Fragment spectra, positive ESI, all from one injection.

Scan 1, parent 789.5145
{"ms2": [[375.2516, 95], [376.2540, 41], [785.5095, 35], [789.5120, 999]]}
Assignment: Ion formula probably C45H73O11+. (p = 0.89). Observed at 621 s.
Fragment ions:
- 375.2516 C23H35O4+
- 789.5120 C45H73O11+ (precursor)
Chance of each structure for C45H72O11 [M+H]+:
- 0.29 CCCC=CC(CCC(CCCCCCCCC(=O)O)COC(CCCCCCCCC(=O)O)CCC(C=CCCC)C1CC(=O)OC1=O)C1CC(=O)OC1=O
- 0.06 CCCCCC=CC(COC(C=CCCCCC)CC(CCCCCCCC(=O)O)C1CC(=O)OC1=O)CC(CCCCCCCC(=O)O)C1CC(=O)OC1=O
- 0.65 not listed

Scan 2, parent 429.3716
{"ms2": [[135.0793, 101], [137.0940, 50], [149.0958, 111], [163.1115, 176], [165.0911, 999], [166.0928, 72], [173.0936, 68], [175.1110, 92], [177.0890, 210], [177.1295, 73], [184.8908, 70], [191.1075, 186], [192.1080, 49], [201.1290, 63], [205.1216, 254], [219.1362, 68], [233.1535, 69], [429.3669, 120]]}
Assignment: Ion formula C29H49O2+; adduct and structure open. This scan alone may not settle the call. (p = 0.92). Observed at 630 s.
Fragment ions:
- 135.0793 C9H11O+
- 149.0958 C10H13O+
- 163.1115 C11H15O+
- 165.0911 C10H13O2+
- 175.1110 C12H15O+
- 205.1216 C13H17O2+
- 233.1535 C15H21O2+
- 429.3669 C29H49O2+ (precursor)
Chance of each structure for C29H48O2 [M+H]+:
- 0.30 C=C(C)CCCC(C)CCCC(C)CCCC1(C)CCc2c(C)c(O)c(C)c(C)c2O1
- 0.03 C=C(C)C(CCC(C)CCCC(C)C)CCC1(C)CCc2c(C)c(O)c(C)c(C)c2O1
- 0.67 not listed

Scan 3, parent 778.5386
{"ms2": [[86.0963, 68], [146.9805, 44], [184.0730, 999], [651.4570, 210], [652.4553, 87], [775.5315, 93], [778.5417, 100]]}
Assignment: Likely formula C44H76NO8P ([M+H]+, ion C44H77NO8P+). (p = 0.97). Observed at 632 s.
Fragment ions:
- 86.0963 C5H12N+
- 184.0730 C5H15NO4P+
- 778.5417 C44H77NO8P+ (precursor)

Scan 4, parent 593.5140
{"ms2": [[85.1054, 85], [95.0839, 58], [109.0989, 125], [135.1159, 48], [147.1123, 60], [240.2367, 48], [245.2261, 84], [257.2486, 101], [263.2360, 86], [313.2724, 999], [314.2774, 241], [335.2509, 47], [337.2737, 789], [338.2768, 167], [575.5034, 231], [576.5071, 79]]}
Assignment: Ion formula probably C37H69O5+. Observed at 634 s.
Fragment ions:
- 135.1159 C10H15+
- 245.2261 C18H29+
- 263.2360 C18H31O+
- 313.2724 C19H37O3+
- 337.2737 C21H37O3+
- 575.5034 C37H67O4+ (loss of H2O)

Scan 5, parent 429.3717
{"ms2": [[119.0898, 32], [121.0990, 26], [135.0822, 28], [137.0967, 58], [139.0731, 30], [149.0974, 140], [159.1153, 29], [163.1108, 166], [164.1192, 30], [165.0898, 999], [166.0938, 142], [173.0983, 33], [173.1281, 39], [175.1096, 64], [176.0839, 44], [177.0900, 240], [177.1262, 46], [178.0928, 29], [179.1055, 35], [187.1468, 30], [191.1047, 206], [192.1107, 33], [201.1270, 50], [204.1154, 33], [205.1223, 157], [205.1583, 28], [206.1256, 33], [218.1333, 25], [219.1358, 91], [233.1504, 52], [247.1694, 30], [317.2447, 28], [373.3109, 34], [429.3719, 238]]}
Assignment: Ion formula C29H49O2+; adduct and structure open. Class: Prenol lipids. This scan alone may not settle the call. (p = 0.94). Observed at 636 s.
Fragment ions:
- 137.0967 C9H13O+
- 163.1108 C11H15O+
- 165.0898 C10H13O2+
- 177.0900 C11H13O2+
- 177.1262 C12H17O+
- 201.1270 C14H17O+
- 205.1223 C13H17O2+
- 429.3719 C29H49O2+ (precursor)
Chance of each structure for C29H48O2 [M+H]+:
- 0.30 C=C(C)CCCC(C)CCCC(C)CCCC1(C)CCc2c(C)c(O)c(C)c(C)c2O1
- 0.03 C=C(C)C(CCC(C)CCCC(C)C)CCC1(C)CCc2c(C)c(O)c(C)c(C)c2O1
- 0.67 not listed

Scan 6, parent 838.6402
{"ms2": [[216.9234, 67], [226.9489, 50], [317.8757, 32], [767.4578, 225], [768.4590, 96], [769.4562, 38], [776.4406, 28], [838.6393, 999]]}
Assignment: Ion formula probably C46H89NNaO10+. This ion alone may not settle the call. Observed at 677 s.

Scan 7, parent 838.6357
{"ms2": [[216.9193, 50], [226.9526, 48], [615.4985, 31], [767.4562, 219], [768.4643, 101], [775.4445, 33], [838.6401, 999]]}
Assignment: Ion formula C46H89NNaO10+; adduct and structure open. This ion alone may not settle the call. Observed at 679 s.

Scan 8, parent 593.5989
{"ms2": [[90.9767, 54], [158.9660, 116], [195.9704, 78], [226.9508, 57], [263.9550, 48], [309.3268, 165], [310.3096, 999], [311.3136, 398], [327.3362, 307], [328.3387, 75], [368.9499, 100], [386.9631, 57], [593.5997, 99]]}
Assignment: Tentatively CCCCCCCCCCCCCCCCCC(=O)NCCNC(=O)CCCCCCCCCCCCCCCCC or a related isomer (C38H76N2O2, [M+H]+). This scan alone may not settle the call. (p = 0.65). Observed at 711 s.
Fragment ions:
- 309.3268 C20H41N2+
- 310.3096 C20H40NO+
- 327.3362 C20H43N2O+
- 593.5997 C38H77N2O2+ (precursor)
Chance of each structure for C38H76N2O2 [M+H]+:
- 0.65 CCCCCCCCCCCCCCCCCC(=O)NCCNC(=O)CCCCCCCCCCCCCCCCC
- 0.35 not listed

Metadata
Source given for the study: food metagenome
MS platform: maXis
This injection: material: tomato; method: C18 reversed-phase UHPLC, maXis Impact, positive mode; extract: ethanol
Data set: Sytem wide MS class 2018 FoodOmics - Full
Keywords: GFOP, MS course project, food, beverage, tomato, tea
